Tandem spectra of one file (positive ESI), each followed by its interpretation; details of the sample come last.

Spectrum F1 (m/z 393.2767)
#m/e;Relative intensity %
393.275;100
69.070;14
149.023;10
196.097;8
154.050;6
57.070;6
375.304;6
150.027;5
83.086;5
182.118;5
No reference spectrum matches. Tentative formulas, best first: C19H41N2O4S+ (score 0.19, explains 80%). By mass alone: 154.050 C7H8NO3+, 83.086 C6H11+, 69.070 C5H9+, 57.070 C4H9+. RT 7.7 min.

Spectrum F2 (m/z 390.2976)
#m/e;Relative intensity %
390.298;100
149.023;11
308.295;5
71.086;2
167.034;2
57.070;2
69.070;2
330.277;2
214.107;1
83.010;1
Ion formula probably C22H41NNaO3+. RT 8.2 min.

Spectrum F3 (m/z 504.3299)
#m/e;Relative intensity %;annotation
504.329;100;precursor
444.308;20;C25H43NNaO4+ loss of C2H4O2
254.139;14;C13H20NO4+
236.128;11;C13H18NO3+
332.183;10;C17H27NNaO4+
463.281;9;
190.123;7;C12H16NO+
392.204;7;C19H31NNaO6+
388.245;4;C21H35NNaO4+
208.133;4;C12H18NO2+
Ion formula probably C27H47NNaO6+. (p = 0.61). RT 8.3 min.

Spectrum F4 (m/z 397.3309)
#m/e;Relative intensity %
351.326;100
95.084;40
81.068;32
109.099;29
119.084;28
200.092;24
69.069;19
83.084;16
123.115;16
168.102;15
Ion formula probably C24H45O4+. The call may need more than this one scan. Some main peaks are unassigned, so the spectrum may be mixed. RT 8.1 min.

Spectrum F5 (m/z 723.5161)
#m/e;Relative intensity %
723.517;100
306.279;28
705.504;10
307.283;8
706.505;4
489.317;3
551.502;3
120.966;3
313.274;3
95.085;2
Ion formula probably C38H76O10P+. RT 8.3 min.

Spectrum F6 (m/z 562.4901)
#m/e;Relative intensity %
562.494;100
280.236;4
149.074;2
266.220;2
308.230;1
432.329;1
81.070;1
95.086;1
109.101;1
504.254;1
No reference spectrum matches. Formula: undetermined. By mass alone: 109.101 C8H13+, 95.086 C7H11+, 81.070 C6H9+. RT 7.8 min.

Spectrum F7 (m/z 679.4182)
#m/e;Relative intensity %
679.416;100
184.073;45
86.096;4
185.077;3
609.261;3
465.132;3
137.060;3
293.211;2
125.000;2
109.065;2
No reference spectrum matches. Formula: undetermined. By mass alone: 137.060 C8H9O2+, 86.096 C5H12N+. RT 8.1 min.

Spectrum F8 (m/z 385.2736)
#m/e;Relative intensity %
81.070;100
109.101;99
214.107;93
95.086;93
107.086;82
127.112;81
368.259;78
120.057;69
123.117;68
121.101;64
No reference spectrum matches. Formula: undetermined. By mass alone: 127.112 C8H15O+, 123.117 C9H15+, 109.101 C8H13+, 107.086 C8H11+, 95.086 C7H11+, 81.070 C6H9+. RT 7.8 min.

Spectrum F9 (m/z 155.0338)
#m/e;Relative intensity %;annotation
137.023;100;C7H5O3+ loss of H2O
127.039;59;C6H7O3+ loss of CO
109.028;44;C6H5O2+ loss of CH2O2
114.091;10;
155.034;8;precursor
138.027;6;
112.039;5;
58.065;4;
67.054;3;
95.049;3;
Likely formula C7H6O4 ([M+H]+, ion C7H7O4+). (p = 0.89). RT 8.0 min.

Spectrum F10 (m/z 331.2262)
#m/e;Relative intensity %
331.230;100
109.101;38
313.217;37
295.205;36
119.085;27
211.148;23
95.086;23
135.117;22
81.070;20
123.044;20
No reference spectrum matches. Formula: undetermined. Mass differences fit 2 H2O to 295.205. By mass alone: 135.117 C10H15+, 123.044 C7H7O2+, 119.085 C9H11+, 109.101 C8H13+, 95.086 C7H11+, 81.070 C6H9+. RT 8.3 min.

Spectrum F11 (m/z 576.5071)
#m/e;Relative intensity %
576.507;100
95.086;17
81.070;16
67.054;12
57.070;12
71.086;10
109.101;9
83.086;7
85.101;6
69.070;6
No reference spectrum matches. Formula: undetermined. By mass alone: 109.101 C8H13+, 95.086 C7H11+, 85.101 C6H13+, 83.086 C6H11+, 81.070 C6H9+, 71.086 C5H11+, 69.070 C5H9+, 67.054 C5H7+, 57.070 C4H9+. RT 8.0 min.

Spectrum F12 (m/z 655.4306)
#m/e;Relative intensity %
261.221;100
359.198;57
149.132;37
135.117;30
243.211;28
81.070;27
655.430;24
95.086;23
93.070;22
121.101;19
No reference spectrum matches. Formula: undetermined. By mass alone: 149.132 C11H17+, 135.117 C10H15+, 95.086 C7H11+, 93.070 C7H9+, 81.070 C6H9+. RT 8.4 min.

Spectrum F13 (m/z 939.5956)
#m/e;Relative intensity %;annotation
481.292;100;C28H42NaO5+
355.224;19;C21H32NaO3+
482.295;13;
Likely formula C28H42O5 ([2M+Na]+, ion C56H84NaO10+). Another ion of the same compound would help confirm this. (p = 0.76). RT 7.9 min.

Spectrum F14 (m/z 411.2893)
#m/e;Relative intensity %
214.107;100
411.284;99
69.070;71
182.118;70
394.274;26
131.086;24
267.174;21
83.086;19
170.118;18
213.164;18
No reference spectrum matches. Formula: undetermined. By mass alone: 170.118 C9H16NO2+, 131.086 C10H11+, 83.086 C6H11+, 69.070 C5H9+. RT 8.2 min.

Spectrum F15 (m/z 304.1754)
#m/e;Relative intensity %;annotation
113.060;100;C6H9O2+
247.133;21;
123.117;16;C9H15+
135.117;8;C10H15+
149.132;8;C11H17+
248.136;6;
109.101;5;C8H13+
121.101;5;
257.226;4;
69.034;4;
Tentatively C=C(C)C(=O)OCCOCCOCCOC(=O)C(=C)C (C14H22O6, [M+NH4]+). (p = 0.64). RT 7.7 min.
Ranked candidates for C14H22O6 [M+NH4]+: C=C(C)C(=O)OCCOCCOCCOC(=O)C(=C)C (0.64); not listed (0.36)

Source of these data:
Species: Alternaria
Mass spectrometer: Q Exactive
Material: fungal culture extract
Time: 3 weeks
Extract: ethyl acetate
Method: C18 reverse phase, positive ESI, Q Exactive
Title: Chemical and Genetic Fungal Diversity
Tags: LCMS, ALTERNARIA
